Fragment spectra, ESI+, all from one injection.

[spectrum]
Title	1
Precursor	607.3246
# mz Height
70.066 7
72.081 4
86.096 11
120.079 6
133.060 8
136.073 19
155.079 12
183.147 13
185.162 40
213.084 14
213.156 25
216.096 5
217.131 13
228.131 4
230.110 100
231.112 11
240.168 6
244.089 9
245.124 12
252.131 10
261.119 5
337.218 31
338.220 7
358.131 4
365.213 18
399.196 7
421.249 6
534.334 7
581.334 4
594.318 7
By mass alone: 86.096 C5H12N+, 70.066 C4H8N+. Retention time: 4.6 min.

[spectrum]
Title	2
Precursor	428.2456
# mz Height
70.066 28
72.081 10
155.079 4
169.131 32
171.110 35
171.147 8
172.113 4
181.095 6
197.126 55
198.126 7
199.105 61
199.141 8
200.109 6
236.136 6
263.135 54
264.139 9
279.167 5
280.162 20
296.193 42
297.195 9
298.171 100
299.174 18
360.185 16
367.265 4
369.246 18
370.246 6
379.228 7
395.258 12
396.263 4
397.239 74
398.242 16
Precursor loses C5H8 to 360.185. By mass alone: 72.081 C4H10N+, 70.066 C4H8N+. Retention time: 4.5 min.

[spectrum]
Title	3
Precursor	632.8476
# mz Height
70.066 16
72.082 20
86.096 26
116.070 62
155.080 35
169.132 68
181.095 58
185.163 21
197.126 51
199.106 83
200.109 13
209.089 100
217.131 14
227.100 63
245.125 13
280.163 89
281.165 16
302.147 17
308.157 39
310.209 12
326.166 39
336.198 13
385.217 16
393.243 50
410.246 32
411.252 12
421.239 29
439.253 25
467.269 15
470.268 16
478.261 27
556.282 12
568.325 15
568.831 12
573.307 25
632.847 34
By mass alone: 72.082 C4H10N+, 70.066 C4H8N+. Retention time: 4.2 min.

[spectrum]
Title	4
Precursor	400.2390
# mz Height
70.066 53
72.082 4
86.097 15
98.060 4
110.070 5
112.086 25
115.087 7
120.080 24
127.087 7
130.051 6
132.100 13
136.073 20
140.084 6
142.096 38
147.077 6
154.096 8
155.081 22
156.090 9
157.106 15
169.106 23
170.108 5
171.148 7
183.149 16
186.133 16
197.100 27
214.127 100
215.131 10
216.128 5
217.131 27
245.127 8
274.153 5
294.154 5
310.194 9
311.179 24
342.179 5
By mass alone: 147.077 C5H11N2O3+, 130.051 C5H8NO3+, 115.087 C5H11N2O+, 86.097 C5H12N+, 70.066 C4H8N+. Retention time: 4.3 min.

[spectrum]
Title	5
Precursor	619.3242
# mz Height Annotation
70.066 5 C4H8N+
120.079 71
121.082 7
141.101 9
147.110 4
169.095 14
169.131 6
199.104 8 C4H15N4O5+
204.132 15
217.130 32 C8H17N4O3+
219.146 100 C8H19N4O3+
220.149 16
227.099 37 C5H15N4O6+
228.102 5
245.124 21 C9H17N4O4+
247.140 61 C9H19N4O4+
248.144 9
298.171 6
316.161 5
318.176 10
326.166 31 C22H20N3+
327.169 6
338.681 7
351.197 25 C23H27O3+
352.201 5
374.166 8
445.237 7
450.264 12
460.740 18
461.242 11 C23H33N4O6+
471.217 8
473.232 11
496.257 12 C26H34N5O5+
496.760 7
539.997 8
570.281 6
Best ion formula, uncertain: C33H43N6O6+. Confidence 0.69. Retention time: 4.5 min.

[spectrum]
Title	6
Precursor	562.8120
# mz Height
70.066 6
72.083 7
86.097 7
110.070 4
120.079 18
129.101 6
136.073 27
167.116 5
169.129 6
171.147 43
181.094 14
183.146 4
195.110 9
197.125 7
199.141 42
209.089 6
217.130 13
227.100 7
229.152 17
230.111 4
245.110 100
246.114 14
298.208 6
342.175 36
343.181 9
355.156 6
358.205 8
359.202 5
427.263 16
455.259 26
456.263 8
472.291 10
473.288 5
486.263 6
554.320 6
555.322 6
By mass alone: 86.097 C5H12N+, 70.066 C4H8N+. Retention time: 4.6 min.

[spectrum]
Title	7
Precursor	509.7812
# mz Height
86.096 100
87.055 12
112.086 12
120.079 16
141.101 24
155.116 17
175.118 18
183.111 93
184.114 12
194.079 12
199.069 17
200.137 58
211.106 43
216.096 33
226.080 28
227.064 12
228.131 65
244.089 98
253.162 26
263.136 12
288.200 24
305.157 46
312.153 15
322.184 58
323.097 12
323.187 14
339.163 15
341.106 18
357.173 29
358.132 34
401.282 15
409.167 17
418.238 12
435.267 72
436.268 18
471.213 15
By mass alone: 87.055 C3H7N2O+, 86.096 C5H12N+. Retention time: 4.2 min.

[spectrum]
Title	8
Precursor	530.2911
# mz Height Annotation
70.066 13 C4H8N+
120.080 15
127.085 31
141.102 4
143.116 11
155.080 49 C5H9N5O+•
169.096 4
171.111 5
175.117 10
199.106 9 C4H15N4O5+
217.131 44 C8H17N4O3+
218.134 7
227.100 20 C5H15N4O6+
229.152 100
230.155 14
245.125 15 C9H17N4O4+
284.136 7
302.146 5 C11H20N5O5+
305.156 7
322.182 4
324.175 16
324.676 6
326.166 9
421.251 10
446.234 7
Best ion formula, uncertain: C22H40N7O8+. This spectrum alone may not be enough to confirm it. Confidence 0.65. Retention time: 4.2 min.

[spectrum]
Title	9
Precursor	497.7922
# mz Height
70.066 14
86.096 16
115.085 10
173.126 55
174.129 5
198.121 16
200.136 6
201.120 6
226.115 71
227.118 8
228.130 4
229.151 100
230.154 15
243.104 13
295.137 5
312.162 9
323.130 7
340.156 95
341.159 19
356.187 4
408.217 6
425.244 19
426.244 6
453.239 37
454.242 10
By mass alone: 86.096 C5H12N+, 70.066 C4H8N+. Retention time: 4.6 min.

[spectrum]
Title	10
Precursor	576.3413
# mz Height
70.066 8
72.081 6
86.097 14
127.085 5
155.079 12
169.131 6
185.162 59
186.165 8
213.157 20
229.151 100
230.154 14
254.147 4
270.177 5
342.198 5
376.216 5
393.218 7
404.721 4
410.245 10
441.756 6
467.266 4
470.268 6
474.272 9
Best ion formula, uncertain: C29H46N5O7+. A better scan would help confirm this. Retention time: 4.4 min.

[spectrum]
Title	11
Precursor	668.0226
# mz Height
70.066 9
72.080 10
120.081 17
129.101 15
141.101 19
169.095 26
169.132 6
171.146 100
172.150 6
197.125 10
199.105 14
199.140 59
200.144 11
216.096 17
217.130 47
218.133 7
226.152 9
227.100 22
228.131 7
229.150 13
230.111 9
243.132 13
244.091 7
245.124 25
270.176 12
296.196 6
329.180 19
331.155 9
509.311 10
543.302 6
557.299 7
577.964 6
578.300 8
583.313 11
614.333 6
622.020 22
Precursor loses CH2O2 to 622.020. By mass alone: 120.081 C8H10N+, 72.080 C4H10N+, 70.066 C4H8N+. Retention time: 4.4 min.

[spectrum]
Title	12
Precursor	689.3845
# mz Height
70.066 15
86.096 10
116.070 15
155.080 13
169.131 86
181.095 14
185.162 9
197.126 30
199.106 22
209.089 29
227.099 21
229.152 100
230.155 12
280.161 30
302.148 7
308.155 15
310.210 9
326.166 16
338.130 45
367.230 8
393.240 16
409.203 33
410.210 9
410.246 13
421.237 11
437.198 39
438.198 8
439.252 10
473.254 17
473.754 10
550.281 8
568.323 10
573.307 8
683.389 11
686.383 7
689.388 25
By mass alone: 86.096 C5H12N+, 70.066 C4H8N+. Retention time: 4.6 min.

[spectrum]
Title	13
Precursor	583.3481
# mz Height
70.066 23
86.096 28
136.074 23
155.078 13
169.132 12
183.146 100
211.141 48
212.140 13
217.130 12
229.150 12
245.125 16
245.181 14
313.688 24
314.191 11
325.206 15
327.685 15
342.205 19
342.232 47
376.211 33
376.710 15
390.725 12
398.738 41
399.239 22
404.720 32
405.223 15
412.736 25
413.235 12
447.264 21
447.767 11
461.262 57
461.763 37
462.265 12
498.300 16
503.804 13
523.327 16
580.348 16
Precursor loses C2H4O2 to 523.327. By mass alone: 86.096 C5H12N+, 70.066 C4H8N+. Retention time: 4.6 min.

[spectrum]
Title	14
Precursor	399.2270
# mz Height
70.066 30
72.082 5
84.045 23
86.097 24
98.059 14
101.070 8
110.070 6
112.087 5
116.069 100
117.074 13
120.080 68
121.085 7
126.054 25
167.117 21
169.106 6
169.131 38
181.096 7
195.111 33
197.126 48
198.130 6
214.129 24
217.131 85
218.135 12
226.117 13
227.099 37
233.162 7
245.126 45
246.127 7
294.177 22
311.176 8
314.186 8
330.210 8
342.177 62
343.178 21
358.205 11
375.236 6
By mass alone: 112.087 C5H10N3+, 86.097 C5H12N+, 84.045 C4H6NO+. Retention time: 4.3 min.

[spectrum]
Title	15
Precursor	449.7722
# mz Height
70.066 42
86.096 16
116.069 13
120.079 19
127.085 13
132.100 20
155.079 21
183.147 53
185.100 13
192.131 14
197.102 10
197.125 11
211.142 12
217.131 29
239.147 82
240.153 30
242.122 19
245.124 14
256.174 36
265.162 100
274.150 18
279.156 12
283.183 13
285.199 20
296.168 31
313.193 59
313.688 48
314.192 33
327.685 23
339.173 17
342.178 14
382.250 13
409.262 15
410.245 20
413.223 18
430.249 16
By mass alone: 86.096 C5H12N+, 70.066 C4H8N+. Retention time: 4.4 min.

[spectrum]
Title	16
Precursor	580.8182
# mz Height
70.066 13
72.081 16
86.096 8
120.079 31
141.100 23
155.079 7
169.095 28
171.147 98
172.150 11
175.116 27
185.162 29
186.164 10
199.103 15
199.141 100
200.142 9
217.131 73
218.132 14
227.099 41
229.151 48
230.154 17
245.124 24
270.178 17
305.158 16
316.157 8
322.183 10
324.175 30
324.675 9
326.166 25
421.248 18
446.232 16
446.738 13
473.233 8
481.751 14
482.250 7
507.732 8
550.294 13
By mass alone: 86.096 C5H12N+, 72.081 C4H10N+, 70.066 C4H8N+. Retention time: 4.4 min.

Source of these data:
Source given for the study: food metagenome
Instrument: maXis
Material: food and beverage
Extract: ethanol
Method: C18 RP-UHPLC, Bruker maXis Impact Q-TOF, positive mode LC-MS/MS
Data set: Global Foodomics dataset 3500
